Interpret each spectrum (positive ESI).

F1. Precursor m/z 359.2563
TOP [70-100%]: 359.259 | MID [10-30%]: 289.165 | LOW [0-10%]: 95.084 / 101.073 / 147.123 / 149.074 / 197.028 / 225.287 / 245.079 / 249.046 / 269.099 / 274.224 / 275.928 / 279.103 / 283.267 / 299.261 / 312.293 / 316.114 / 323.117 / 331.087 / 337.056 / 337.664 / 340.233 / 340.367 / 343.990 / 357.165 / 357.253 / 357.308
Ion formula probably C21H36NaO3+. This ion alone may not settle the call. Retention time: 6.5 min.

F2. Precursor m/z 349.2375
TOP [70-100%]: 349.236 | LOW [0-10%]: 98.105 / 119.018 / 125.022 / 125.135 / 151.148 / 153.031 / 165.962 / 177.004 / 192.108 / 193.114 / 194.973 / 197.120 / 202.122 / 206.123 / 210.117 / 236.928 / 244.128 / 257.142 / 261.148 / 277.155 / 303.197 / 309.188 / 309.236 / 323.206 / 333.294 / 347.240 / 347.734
Precursor loses C2H6O to 303.197. Retention time: 6.5 min.

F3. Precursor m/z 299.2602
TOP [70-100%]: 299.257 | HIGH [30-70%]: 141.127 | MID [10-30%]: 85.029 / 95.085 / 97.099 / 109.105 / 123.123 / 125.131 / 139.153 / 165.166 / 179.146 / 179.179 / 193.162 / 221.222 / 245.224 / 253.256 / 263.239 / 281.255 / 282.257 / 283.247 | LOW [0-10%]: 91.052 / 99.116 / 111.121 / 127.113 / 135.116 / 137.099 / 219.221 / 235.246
Precursor loses 2 H2O to 263.239, CH2O2 to 253.256, CH2O2 + H2O to 235.246. Low-mass fragments fit 99.116 C7H15+, 85.029 C4H5O2+. Retention time: 6.5 min.

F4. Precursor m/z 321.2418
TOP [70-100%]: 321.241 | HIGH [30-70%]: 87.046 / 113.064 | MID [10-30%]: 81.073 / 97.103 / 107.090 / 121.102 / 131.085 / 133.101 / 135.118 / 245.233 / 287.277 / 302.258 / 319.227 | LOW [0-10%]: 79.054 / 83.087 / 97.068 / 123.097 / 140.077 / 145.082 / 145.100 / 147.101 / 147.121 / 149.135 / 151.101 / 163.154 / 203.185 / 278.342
Ion formula probably C18H34NaO3+. This scan alone may not settle the call. Retention time: 6.5 min.

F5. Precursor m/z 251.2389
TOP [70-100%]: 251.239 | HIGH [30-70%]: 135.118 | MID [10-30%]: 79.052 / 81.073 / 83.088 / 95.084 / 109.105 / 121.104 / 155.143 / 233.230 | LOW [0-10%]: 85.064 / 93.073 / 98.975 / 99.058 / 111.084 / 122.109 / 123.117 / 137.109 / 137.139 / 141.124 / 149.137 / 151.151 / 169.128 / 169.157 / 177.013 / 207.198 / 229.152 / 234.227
Ion formula probably C17H31O+. This ion alone may not settle the call. Retention time: 6.5 min.

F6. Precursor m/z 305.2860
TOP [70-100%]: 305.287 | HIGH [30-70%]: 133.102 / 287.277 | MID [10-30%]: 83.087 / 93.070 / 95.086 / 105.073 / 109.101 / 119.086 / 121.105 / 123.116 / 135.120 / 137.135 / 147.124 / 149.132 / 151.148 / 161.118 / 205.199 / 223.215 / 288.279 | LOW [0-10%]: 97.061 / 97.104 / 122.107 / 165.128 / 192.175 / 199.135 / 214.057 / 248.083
The ion is C21H37O+. Retention time: 6.5 min.

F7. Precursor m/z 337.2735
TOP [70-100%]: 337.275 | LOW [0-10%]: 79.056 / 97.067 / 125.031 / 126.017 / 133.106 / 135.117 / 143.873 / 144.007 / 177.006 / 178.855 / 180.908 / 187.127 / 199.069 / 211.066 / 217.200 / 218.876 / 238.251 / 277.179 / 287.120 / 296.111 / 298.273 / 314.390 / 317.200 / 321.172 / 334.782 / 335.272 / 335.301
Ion formula probably C21H37O3+. This scan alone may not settle the call. Retention time: 6.6 min.

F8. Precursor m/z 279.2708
TOP [70-100%]: 279.271 [precursor] | HIGH [30-70%]: 95.085 [C7H11+ (loss of C12H24O)] / 121.103 | MID [10-30%]: 93.070 [C7H9+ (loss of C12H26O)] / 97.102 [C7H13+ (loss of C12H22O)] / 109.104 / 135.117 [C10H15+ (loss of C9H20O)] / 261.258 [C19H33+ (loss of H2O)] / 262.262 | LOW [0-10%]: 81.070 [C6H9+ (loss of C13H26O)] / 82.026 / 94.069 / 96.091 / 97.069 / 99.083 / 107.086 [C8H11+ (loss of C11H24O)] / 111.080 / 111.120 / 122.106 / 123.117 [C9H15+ (loss of C10H20O)] / 149.131 / 151.151 / 163.151 / 164.155 / 165.166 / 179.177 / 197.196 / 233.228 [C17H29+ (loss of C2H6O)]
The ion is C19H35O+. This scan alone may not settle the call. Retention time: 6.6 min.

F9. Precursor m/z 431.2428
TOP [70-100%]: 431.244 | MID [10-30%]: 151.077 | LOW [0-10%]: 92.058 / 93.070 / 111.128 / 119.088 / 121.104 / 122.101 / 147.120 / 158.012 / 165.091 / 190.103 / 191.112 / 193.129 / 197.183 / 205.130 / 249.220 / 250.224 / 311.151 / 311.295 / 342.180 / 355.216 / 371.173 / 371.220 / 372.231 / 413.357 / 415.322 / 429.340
Ion formula probably C23H36NaO6+. This scan alone may not settle the call. Retention time: 6.6 min.

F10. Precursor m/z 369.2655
TOP [70-100%]: 121.103 [C9H13+] / 135.118 [C10H15+] / 231.213 [C17H27+ (loss of C4H10O5)] | HIGH [30-70%]: 79.055 [C6H7+] / 81.071 [C6H9+] / 93.070 [C7H9+] / 95.086 [C7H11+] / 107.086 [C8H11+] / 109.102 [C8H13+] / 133.105 / 149.133 [C11H17+] / 249.224 [C17H29O+ (loss of C4H8O4)] / 309.246 [C19H33O3+ (loss of C2H4O2)] | MID [10-30%]: 83.086 [C6H11+] / 91.055 [C7H7+] / 97.101 [C7H13+] / 105.046 / 105.070 [C8H9+] / 119.087 [C9H11+] / 123.118 [C9H15+] / 147.117 [C11H15+] / 161.133 [C12H17+] / 163.152 / 189.165 [C14H21+ (loss of C7H16O5)] / 191.180 [C14H23+ (loss of C7H14O5)] / 232.216 / 250.220 / 291.235 [C19H31O2+ (loss of C2H6O3)]
Ion C21H37O5+, likely [M+H]+ of C21H36O5; structure open. Retention time: 6.6 min.
Chance of each structure for C21H36O5 [M+H]+: 1,4r-diacetoxy-2r-hydroxy-n-heptadec-16-yne, C#CCCCCCCCCCCCC(CC(O)COC(C)=O)OC(C)=O, p=14%; none of these, p=86%

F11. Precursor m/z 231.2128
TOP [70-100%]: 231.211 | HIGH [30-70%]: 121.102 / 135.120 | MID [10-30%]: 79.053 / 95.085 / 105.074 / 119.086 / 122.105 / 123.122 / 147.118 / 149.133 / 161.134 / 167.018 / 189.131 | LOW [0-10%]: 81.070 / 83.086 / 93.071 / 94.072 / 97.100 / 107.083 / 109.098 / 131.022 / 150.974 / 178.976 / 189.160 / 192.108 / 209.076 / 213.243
Ion formula probably C17H27+. Retention time: 6.6 min.

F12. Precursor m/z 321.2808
TOP [70-100%]: 321.281 [precursor] | LOW [0-10%]: 79.055 [C6H7+] / 81.070 [C6H9+] / 83.088 / 87.043 / 93.070 [C7H9+] / 95.085 [C7H11+] / 97.070 / 97.101 [C7H13+] / 101.063 / 107.086 [C8H11+] / 109.103 [C8H13+] / 113.060 [C6H9O2+] / 121.103 [C9H13+] / 131.086 [C10H11+ (loss of C11H26O2)] / 133.102 [C10H13+ (loss of C11H24O2)] / 135.118 [C10H15+ (loss of C11H22O2)] / 137.136 / 163.150 [C12H19+ (loss of C9H18O2)] / 165.128 [C11H17O+ (loss of C10H20O)] / 185.129 / 189.163 / 203.179 / 259.821 / 286.261 / 301.268 / 302.071 / 303.270 [C21H35O+ (loss of H2O)]
Ion C21H37O2+, likely [M+H]+ of C21H36O2; structure open. Retention time: 6.7 min.
Chance of each structure for C21H36O2 [M+H]+: pregnanediol, CC(O)C1CCC2C3CCC4CC(O)CCC4(C)C3CCC12C, p=30%; none of these, p=70%

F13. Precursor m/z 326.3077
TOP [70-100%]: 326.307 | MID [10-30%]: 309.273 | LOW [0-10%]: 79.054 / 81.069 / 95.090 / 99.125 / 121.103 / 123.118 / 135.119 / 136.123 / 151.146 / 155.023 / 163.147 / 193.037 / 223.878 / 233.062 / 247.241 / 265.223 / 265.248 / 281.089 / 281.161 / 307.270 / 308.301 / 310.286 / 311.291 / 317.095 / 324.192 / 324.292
Ion formula probably C20H40NO2+. Retention time: 6.8 min.

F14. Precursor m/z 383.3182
TOP [70-100%]: 95.086 [C7H11+] / 305.283 | HIGH [30-70%]: 107.086 [C8H11+] / 109.101 [C8H13+] / 121.104 / 135.119 / 287.274 [C21H35+ (loss of C2H8O4)] / 306.287 / 365.308 [C23H41O3+ (loss of H2O)] | MID [10-30%]: 79.055 [C6H7+] / 81.072 / 93.071 [C7H9+] / 96.090 / 97.101 [C7H13+] / 111.117 [C8H15+] / 123.117 [C9H15+] / 133.104 / 137.130 / 147.116 / 149.133 [C11H17+] / 161.135 / 175.148 [C13H19+] / 177.165 [C13H21+] / 191.184 / 205.197 [C15H25+ (loss of C8H18O4)] / 251.239 [C17H31O+ (loss of C6H12O3)] / 288.276 / 323.296 [C21H39O2+ (loss of C2H4O2)]
Ion C23H43O4+, likely [M+H]+ of C23H42O4; structure open. Likely class: Fatty Acyls. Retention time: 6.9 min.
Chance of each structure for C23H42O4 [M+H]+: 2,4-dihydroxyhenicosa-12,15-dienyl acetate, CCCCCC=CCC=CCCCCCCCC(O)CC(O)COC(C)=O, p=37%; none of these, p=63%

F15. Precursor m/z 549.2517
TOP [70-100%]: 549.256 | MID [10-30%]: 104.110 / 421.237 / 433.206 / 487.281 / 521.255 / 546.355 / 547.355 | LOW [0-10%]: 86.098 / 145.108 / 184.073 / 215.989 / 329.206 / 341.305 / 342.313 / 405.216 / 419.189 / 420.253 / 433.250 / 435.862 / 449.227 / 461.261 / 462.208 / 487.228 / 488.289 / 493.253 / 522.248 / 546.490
Low-mass fragments fit 145.108 C5H13N4O+, 86.098 C5H12N+. Retention time: 7.0 min.

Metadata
Organism: Homo sapiens
MS platform: impact
Time: day 6
Clinical group: healthy
Extract: ethanol-water (9:1)
Method: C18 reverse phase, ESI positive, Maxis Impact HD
Material: feces
Title: Malawi Legume Study
